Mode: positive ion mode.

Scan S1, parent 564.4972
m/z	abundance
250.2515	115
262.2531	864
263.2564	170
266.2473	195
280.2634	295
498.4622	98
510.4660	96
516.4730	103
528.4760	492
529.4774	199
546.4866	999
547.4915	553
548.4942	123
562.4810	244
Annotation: Likely the lipid Cer 35:3;O3 (C35H65NO4, [M+H]+). (p = 0.76). RT = 11.4 min.
Annotated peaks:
- 546.4866 C35H64NO3+ (loss of H2O)
- 528.4760 C35H62NO2+ (loss of 2 H2O)
- 510.4660 C35H60NO+ (loss of 3 H2O)
- 280.2634 C18H34NO+
- 266.2473 C17H32NO+
- 262.2531 C18H32N+
- 250.2515 C17H32N+

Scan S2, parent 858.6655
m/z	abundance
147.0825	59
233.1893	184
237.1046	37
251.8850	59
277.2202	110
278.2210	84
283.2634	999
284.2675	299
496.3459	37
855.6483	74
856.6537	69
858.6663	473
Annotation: [M+NH4]+ of C48H88O11; a weak lead is CCCCCCCCCCCCCCCC(=O)OCCOCCOCCOCCOCCOCCOCCOCCOCCOc1ccc(CCCCCCCC)cc1 or something close to it. (p = 0.52). RT = 12.1 min.
Structure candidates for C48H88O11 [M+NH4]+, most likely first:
- CCCCCCCCCCCCCCCC(=O)OCCOCCOCCOCCOCCOCCOCCOCCOCCOc1ccc(CCCCCCCC)cc1, p=43%
- CCCCCCCCCCCCCCCC(=O)OCCOCCOCCOCCOCCOCCOCCOCCOCCOc1ccc(C(C)(C)CC(C)(C)C)cc1 (in silico), p=3%
- something else, p=54%
Annotated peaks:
- 858.6663 precursor
- 283.2634 C18H35O2+
- 233.1893 C16H25O+

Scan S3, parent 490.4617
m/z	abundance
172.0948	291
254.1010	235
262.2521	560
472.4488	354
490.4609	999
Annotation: Ion formula probably C32H60NO2+. (p = 0.62). RT = 11.1 min.
Annotated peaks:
- 490.4609 precursor
- 472.4488 C32H58NO+ (loss of H2O)
- 262.2521 C18H32N+

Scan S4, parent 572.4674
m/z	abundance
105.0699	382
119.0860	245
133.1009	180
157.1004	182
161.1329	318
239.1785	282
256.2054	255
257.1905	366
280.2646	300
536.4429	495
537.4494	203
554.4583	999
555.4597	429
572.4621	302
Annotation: Precursor loses H2O to 554.4583, 2 H2O to 536.4429. Fragments with one fitting formula: 161.1329 C12H17+, 157.1004 C12H13+, 133.1009 C10H13+, 119.0860 C9H11+, 105.0699 C8H9+. RT = 10.5 min

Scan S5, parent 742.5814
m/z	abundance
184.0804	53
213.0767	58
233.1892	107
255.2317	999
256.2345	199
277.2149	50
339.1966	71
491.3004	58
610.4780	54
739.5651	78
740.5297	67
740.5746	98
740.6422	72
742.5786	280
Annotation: Ion formula probably C42H80NO9+. (p = 0.52). RT = 11.5 min.
Structure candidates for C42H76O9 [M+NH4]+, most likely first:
- CCCCCCCCCCCCCC(=O)OCCOCCOCCOCCOCCOCCOCCOc1ccc(CCCCCCCC)cc1 (in silico), p=23%
- something else, p=77%
Annotated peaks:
- 339.1966 C22H27O3+
- 277.2149 C18H29O2+
- 255.2317 C16H31O2+
- 233.1892 C16H25O+
- 213.0767 C10H13O5+
- 184.0804 C5H14NO6+

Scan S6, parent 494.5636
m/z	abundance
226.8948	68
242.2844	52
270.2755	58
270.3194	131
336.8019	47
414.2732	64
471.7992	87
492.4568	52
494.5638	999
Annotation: Ion formula C34H72N+; adduct and structure open. This scan alone may not settle the call. RT = 10.3 min

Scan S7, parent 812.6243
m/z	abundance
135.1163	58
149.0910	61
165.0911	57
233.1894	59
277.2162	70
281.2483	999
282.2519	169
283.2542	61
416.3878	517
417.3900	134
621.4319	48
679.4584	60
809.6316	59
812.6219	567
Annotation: Fragments with one fitting formula: 149.0910 C5H13N2O3+, 135.1163 C10H15+. RT = 11.5 min

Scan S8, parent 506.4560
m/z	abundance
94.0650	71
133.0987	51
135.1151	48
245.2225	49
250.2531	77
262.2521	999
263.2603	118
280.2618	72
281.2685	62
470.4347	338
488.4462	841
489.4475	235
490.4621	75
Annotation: Tentatively the lipid Cer 32:3;O2 (C32H59NO3, [M+H]+). (p = 0.62). RT = 10.9 min.
Annotated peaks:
- 488.4462 C32H58NO2+ (loss of H2O)
- 470.4347 C32H56NO+ (loss of 2 H2O)
- 280.2618 C18H34NO+
- 262.2521 C18H32N+
- 250.2531 C17H32N+
- 94.0650 C6H8N+

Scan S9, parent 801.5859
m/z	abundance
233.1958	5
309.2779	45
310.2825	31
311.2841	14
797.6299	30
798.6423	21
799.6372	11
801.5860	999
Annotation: Ion formula probably C46H82NaO9+. This ion alone may not settle the call. RT = 12.3 min

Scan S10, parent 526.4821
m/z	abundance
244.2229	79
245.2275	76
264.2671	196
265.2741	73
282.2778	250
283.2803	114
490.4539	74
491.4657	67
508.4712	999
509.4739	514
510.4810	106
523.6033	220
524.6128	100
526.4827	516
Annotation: Ion formula C32H64NO4+; adduct and structure open. This scan alone may not settle the call. (p = 0.93). RT = 10.7 min.
Annotated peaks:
- 526.4827 precursor
- 508.4712 C32H62NO3+ (loss of H2O)
- 282.2778 C18H36NO+
- 264.2671 C18H34N+
- 245.2275 C18H29+

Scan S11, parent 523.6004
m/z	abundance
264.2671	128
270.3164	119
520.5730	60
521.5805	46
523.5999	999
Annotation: Ion formula probably C36H76N+. The selected precursor is its M+1 isotope peak. RT = 12.1 min

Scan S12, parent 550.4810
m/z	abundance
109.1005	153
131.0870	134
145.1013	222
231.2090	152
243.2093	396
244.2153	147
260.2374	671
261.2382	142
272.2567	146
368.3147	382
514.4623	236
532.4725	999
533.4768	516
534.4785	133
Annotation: C34H64NO4+; most likely C34H63NO4 as [M+H]+. No structure assigned. (p = 0.91). RT = 11.0 min.
Annotated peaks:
- 533.4768 C34H63NO3+•
- 532.4725 C34H62NO3+ (loss of H2O)
- 514.4623 C34H60NO2+ (loss of 2 H2O)
- 368.3147 C22H42NO3+
- 272.2567 C16H34NO2+
- 260.2374 C18H30N+
- 243.2093 C18H27+
- 231.2090 C17H27+
- 145.1013 C11H13+
- 109.1005 C8H13+

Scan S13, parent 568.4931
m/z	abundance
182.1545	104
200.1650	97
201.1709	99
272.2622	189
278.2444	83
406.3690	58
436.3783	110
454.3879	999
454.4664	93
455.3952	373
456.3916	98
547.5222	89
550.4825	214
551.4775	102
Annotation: Formula candidates: C34H66NO5+ (60% of fragment height). If right, neutral C34H65NO5, [M+H]+. If C34H66NO5+: assigned ions: 550.4825 C34H64NO4+, 454.3879 C27H52NO4+, 436.3783 C27H50NO3+, 406.3690 C26H48NO2+, 200.1650 C11H22NO2+, 182.1545 C11H20NO+. Precursor loses H2O to 550.4825. RT = 9.5 min

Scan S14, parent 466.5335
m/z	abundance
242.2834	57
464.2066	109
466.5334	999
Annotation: Ion formula C32H68N+; adduct and structure open. This scan alone may not settle the call. RT = 10.8 min

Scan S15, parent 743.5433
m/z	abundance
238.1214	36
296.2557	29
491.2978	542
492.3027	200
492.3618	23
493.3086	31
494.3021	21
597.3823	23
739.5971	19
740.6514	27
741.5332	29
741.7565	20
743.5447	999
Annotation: Ion formula probably C43H76NaO8+. This ion alone may not settle the call. (p = 0.80). RT = 11.1 min

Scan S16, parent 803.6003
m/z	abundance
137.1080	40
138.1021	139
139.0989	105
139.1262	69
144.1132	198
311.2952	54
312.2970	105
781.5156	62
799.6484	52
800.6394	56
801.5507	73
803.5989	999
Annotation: Fragments with one fitting formula: 138.1021 C7H12N3+, 137.1080 C8H13N2+. RT = 11.3 min

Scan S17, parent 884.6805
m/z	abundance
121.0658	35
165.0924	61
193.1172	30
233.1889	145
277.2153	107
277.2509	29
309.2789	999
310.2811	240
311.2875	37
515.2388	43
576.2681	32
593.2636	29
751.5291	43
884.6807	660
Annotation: C50H94NO11+; most likely C50H90O11 as [M+NH4]+. No structure assigned. Likely class: Benzene and substituted derivatives. (p = 0.79). RT = 12.1 min.
Structure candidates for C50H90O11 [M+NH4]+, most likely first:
- CCCCCCCCC=CCCCCCCCC(=O)OCCOCCOCCOCCOCCOCCOCCOCCOCCOc1ccc(CCCCCCCC)cc1 (in silico), p=20%
- something else, p=80%
Annotated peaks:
- 884.6807 precursor
- 309.2789 C20H37O2+
- 277.2153 C18H29O2+
- 233.1889 C16H25O+

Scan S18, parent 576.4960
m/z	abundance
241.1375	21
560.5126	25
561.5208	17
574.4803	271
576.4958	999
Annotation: Ion formula C34H67NNaO4+; adduct and structure open. This ion alone may not settle the call. RT = 11.6 min

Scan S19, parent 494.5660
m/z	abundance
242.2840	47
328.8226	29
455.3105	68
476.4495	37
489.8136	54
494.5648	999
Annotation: Ion formula probably C34H72N+. RT = 10.8 min

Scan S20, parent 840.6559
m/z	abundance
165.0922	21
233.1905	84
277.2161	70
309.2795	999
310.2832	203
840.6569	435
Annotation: C48H90NO10+; most likely C48H86O10 as [M+NH4]+. No structure assigned. (p = 0.76). RT = 12.2 min.
Structure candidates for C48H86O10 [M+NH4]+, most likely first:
- CCCCCCCCC=CCCCCCCCC(=O)OCCOCCOCCOCCOCCOCCOCCOCCOc1ccc(CCCCCCCC)cc1 (in silico), p=22%
- something else, p=78%
Annotated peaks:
- 840.6569 precursor
- 309.2795 C20H37O2+
- 277.2161 C18H29O2+
- 233.1905 C16H25O+

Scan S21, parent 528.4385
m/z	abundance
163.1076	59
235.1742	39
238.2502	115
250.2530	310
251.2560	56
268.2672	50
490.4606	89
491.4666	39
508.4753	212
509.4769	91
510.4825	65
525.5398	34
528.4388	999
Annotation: Ion formula C32H59NNaO3+; adduct and structure open. This ion alone may not settle the call. RT = 10.9 min

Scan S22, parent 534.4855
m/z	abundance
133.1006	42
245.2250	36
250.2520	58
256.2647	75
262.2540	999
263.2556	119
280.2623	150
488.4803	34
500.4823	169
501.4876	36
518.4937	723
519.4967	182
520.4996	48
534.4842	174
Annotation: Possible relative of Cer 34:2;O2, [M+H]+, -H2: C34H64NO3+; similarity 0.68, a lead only. Formula candidates: C34H64NO3+ (73% of fragment height). RT = 12.1 min

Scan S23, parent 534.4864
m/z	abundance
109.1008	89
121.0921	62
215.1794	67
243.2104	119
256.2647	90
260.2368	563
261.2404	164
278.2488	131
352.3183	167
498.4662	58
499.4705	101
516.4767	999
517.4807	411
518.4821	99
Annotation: Tentatively the lipid Cer 34:3;O2 (C34H63NO3, [M+H]+). (p = 0.57). RT = 11.5 min.
Annotated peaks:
- 516.4767 C34H62NO2+ (loss of H2O)
- 498.4662 C34H60NO+ (loss of 2 H2O)
- 278.2488 C18H32NO+
- 260.2368 C18H30N+
- 256.2647 C16H34NO+
- 243.2104 C18H27+
- 215.1794 C16H23+
- 109.1008 C8H13+

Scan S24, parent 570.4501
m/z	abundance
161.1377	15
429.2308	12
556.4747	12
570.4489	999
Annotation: Ion formula C34H61NNaO4+; adduct and structure open. This ion alone may not settle the call. RT = 10.6 min

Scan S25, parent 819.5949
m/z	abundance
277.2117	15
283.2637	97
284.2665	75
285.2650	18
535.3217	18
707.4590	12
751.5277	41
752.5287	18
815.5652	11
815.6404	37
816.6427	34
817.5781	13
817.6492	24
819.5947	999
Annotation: Ion formula C46H84NaO10+; adduct and structure open. This ion alone may not settle the call. RT = 12.1 min

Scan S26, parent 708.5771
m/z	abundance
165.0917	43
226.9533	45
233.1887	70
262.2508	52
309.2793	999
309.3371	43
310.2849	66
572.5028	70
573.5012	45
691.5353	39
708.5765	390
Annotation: Formula candidates: C42H78NO7+ (86% of fragment height). If right, neutral C42H77NO7, [M+H]+. If C42H78NO7+: fragment formulas: 573.5012 C41H65O+, 572.5028 C37H66NO3+, 309.2793 C20H37O2+, 233.1887 C16H25O+, 165.0917 C10H13O2+. RT = 12.5 min

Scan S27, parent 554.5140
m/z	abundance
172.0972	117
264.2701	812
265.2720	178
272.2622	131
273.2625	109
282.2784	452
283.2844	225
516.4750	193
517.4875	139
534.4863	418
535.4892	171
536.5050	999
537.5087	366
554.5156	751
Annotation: C34H68NO4+; most likely C34H67NO4 as [M+H]+. No structure assigned. (p = 0.94). RT = 11.6 min.
Annotated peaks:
- 554.5156 precursor
- 536.5050 C34H66NO3+ (loss of H2O)
- 517.4875 C34H63NO2+•
- 282.2784 C18H36NO+
- 264.2701 C18H34N+
- 172.0972 C8H14NO3+

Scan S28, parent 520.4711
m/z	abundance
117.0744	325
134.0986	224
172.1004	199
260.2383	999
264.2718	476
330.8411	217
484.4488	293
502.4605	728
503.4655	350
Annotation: Likely the lipid Cer 33:3;O2 (C33H61NO3, [M+H]+). (p = 0.82). RT = 11.0 min.
Annotated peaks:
- 502.4605 C33H60NO2+ (loss of H2O)
- 484.4488 C33H58NO+ (loss of 2 H2O)
- 260.2383 C18H30N+

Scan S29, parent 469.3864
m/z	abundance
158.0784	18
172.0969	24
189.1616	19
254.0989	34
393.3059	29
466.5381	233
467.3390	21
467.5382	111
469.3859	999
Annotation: Ion formula C26H54NaO5+; adduct and structure open. This ion alone may not settle the call. RT = 10.3 min

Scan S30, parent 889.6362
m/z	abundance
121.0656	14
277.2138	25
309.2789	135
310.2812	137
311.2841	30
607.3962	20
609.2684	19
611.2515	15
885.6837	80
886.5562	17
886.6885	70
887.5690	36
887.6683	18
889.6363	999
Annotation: Ion formula probably C50H90NaO11+. This ion alone may not settle the call. RT = 12.1 min

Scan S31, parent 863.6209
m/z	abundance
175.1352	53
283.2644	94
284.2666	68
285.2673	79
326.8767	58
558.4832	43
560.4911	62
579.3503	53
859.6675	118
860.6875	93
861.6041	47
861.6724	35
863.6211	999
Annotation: Ion formula C48H88NaO11+; adduct and structure open. This ion alone may not settle the call. RT = 12.1 min

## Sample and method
Species: Cyanobacteria
Mass spectrometer: maXis
Study: Cyanobacteria Plate 32 33 34
